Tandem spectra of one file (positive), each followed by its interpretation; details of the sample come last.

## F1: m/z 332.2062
# TOP (> 60 %)
118.0863 [C5H12NO2+]
# HIGH (25–60 %)
123.1168 [C9H15+],200.1645 [C11H22NO2+]
# MID (5–25 %)
102.0911 [C5H12NO+],144.1024 [C7H14NO2+],208.9987,250.0016,268.0130
# LOW (≤ 5 %)
81.0701,84.9598,100.0757,115.0387 [C5H7O3+],224.0225,286.0246
Interpretation: Ion formula probably C16H30NO6+. Eluted at 2.2 min.

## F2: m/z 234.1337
# TOP (> 60 %)
217.1071 [C10H17O5+ loss of NH3]
# HIGH (25–60 %)
84.9599,155.0707 [C8H11O3+ loss of C2H9NO2],173.0809 [C8H13O4+ loss of C2H7NO]
# MID (5–25 %)
85.0285 [C4H5O2+],97.0284 [C5H5O2+],98.9752,102.9700,111.0441 [C6H7O2+],158.9968,178.0498
# LOW (≤ 5 %)
81.0335,89.0595,116.9858,120.9806,129.0544 [C6H9O3+],150.0547,165.0423,177.0068,210.9503
Interpretation: [M+NH4]+ of C10H16O5; best candidate, uncertain: Lactone G (AA-DEG), O=C1CCCCC(=O)OCCOCCO1. Eluted at 2.4 min.
Structure candidates for C10H16O5 [M+NH4]+, most likely first: Lactone G (AA-DEG), O=C1CCCCC(=O)OCCOCCO1 57% | something else 43%

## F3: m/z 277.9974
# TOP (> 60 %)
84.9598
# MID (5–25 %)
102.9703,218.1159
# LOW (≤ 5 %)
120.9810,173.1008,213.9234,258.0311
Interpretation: Reads as inorganic or metal-containing ion. This scan alone may not settle the call. Eluted at 2.8 min.

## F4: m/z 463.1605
# TOP (> 60 %)
161.0598 [C10H9O2+],301.1063 [C17H17O5+]
# MID (5–25 %)
137.0597 [C8H9O2+],269.0808 [C16H13O4+]
# LOW (≤ 5 %)
133.0646 [C9H9O+],241.0860 [C15H13O3+]
Interpretation: Ion formula probably C23H27O10+. Eluted at 3.0 min.

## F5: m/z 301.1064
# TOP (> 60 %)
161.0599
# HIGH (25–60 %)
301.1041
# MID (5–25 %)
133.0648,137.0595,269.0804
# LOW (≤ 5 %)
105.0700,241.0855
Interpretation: Mass differences fit CH4O to 269.0804. Candidate ion formulas, none certain: C17H17O5+ (90% of fragment height). The first would be C17H16O5 as [M+H]+. If C17H17O5+: main product ions: 269.0804 C16H13O4+, 161.0599 C10H9O2+, 137.0595 C8H9O2+, 133.0648 C9H9O+, 105.0700 C8H9+. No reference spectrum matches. Eluted at 3.0 min.

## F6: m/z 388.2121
# TOP (> 60 %)
163.0754 [C10H11O2+]
# HIGH (25–60 %)
105.0336 [C7H5O+]
# MID (5–25 %)
95.0855 [C7H11+],120.0515,199.0968 [C10H15O4+],223.7755,279.2317
Interpretation: Ion formula probably C22H30NO5+. Eluted at 5.3 min.

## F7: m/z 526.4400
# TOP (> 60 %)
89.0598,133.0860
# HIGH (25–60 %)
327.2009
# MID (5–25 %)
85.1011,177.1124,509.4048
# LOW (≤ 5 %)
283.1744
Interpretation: Low-mass fragments fit 89.0598 C4H9O2+, 85.1011 C6H13+. Commonly read as 89.0598 (polyethylene glycol unit), though other structures fit. No confident formula. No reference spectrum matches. Eluted at 5.5 min.

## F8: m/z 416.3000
# TOP (> 60 %)
171.0654 [C8H11O4+]
# HIGH (25–60 %)
83.0857 [C6H11+],119.0854 [C9H11+],153.0549 [C8H9O3+],227.1286 [C12H19O4+]
# MID (5–25 %)
81.0701 [C6H9+],95.0856 [C7H11+],97.0650 [C6H9O+],97.1013 [C7H13+],109.1015 [C8H13+],125.0593 [C7H9O2+],155.1064 [C9H15O2+],181.0506 [C9H9O4+],195.0652 [C10H11O4+],306.0299,307.2983 [C21H39O+],309.3772
# LOW (≤ 5 %)
90.1282,149.1326 [C11H17+]
Interpretation: Ion formula probably C22H42NO6+. Eluted at 5.7 min.

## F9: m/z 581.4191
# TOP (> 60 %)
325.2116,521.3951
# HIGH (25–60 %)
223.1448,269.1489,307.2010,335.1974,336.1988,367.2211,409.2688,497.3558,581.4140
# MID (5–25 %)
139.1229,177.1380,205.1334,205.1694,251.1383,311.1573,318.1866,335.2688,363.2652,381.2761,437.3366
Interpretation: Low-mass fragments fit 139.1229 C8H15N2+. Candidate ion formulas, none certain: C32H57N2O7+ (92% of fragment height). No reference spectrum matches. Eluted at 5.7 min.

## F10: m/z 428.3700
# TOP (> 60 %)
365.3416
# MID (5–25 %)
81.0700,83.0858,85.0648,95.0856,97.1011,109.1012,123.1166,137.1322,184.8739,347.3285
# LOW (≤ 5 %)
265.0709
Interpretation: Low-mass fragments fit 137.1322 C10H17+, 123.1166 C9H15+, 109.1012 C8H13+, 97.1011 C7H13+, 95.0856 C7H11+, 83.0858 C6H11+, 81.0700 C6H9+. No confident formula. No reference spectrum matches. Eluted at 5.8 min.

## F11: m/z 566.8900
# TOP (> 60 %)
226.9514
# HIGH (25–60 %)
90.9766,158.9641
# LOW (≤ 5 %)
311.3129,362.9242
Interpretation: Reads as inorganic or metal-containing ion. Eluted at 6.4 min.

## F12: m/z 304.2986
# TOP (> 60 %)
304.2989 [C21H38N+ (precursor)]
# MID (5–25 %)
80.0496 [C5H6N+],91.0542 [C7H7+],212.2372 [C14H30N+ loss of C7H8]
# LOW (≤ 5 %)
99.0462,113.0594,249.8930
Interpretation: Tentatively Benzododecinium, CCCCCCCCCCCC[N+](C)(C)Cc1ccccc1 or a related isomer (C21H38N, [M]+). Eluted at 6.7 min.
Structure candidates for C21H38N [M]+, most likely first: Benzododecinium, CCCCCCCCCCCC[N+](C)(C)Cc1ccccc1 67% | Cetylpyridinium, CCCCCCCCCCCCCCCC[n+]1ccccc1 6% | something else 27%

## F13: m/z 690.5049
# TOP (> 60 %)
575.5043
# MID (5–25 %)
81.0701 [C6H9+],93.0700 [C7H9+],95.0855 [C7H11+],109.1015 [C8H13+],624.3412,690.5024 [C37H73NO8P+ (precursor)]
# LOW (≤ 5 %)
83.0858 [C6H11+],287.2721 [C21H35+]
Interpretation: The ion is C37H73NO8P+. Class: Glycerophospholipids. This scan alone may not settle the call. Eluted at 7.1 min.

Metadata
Organism: Zea mays, Bacillus subtilis
Acquired on: Q-Exactive
Preparation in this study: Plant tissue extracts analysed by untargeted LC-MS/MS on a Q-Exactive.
Material: root
Time: time point T4
Title: Corn Time Laps II
